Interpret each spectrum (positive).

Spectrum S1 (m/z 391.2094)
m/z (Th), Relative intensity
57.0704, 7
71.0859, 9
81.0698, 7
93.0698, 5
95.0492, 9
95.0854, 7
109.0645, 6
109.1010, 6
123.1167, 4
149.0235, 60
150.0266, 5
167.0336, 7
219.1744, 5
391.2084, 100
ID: Peaks explained: 149.0235 C8H5O3+, 95.0854 C7H11+, 95.0492 C6H7O+, 81.0698 C6H9+, 71.0859 C5H11+, 57.0704 C4H9+. Best ion formula, uncertain: C20H32NaO6+. Confidence 0.67. It comes off at 211 s.

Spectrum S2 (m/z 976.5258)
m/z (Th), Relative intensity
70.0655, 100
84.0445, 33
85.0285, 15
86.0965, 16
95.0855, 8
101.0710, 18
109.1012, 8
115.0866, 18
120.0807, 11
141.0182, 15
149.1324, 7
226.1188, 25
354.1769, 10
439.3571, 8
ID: Fragments with one fitting formula: 101.0710 C4H9N2O+, 84.0445 C4H6NO+, 70.0655 C4H8N+. No formula scored well. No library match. It comes off at 211 s.

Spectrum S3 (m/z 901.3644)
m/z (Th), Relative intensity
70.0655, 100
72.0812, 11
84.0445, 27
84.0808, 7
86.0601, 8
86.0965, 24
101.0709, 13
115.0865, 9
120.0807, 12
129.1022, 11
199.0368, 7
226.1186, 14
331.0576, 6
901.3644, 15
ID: Fragments with one fitting formula: 86.0965 C5H12N+, 84.0445 C4H6NO+, 70.0655 C4H8N+. No formula scored well. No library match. It comes off at 211 s.

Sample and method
Species: Mus musculus
MS platform: Q Exactive
Preparation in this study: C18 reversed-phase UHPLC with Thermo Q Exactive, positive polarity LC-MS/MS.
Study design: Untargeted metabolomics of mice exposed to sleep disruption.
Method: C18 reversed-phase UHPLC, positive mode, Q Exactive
Treatment: sleep disruption (group not specified)
Strain: C57BL/6N
Dataset: ONR MouseStudy
Tags: Sleep disruption
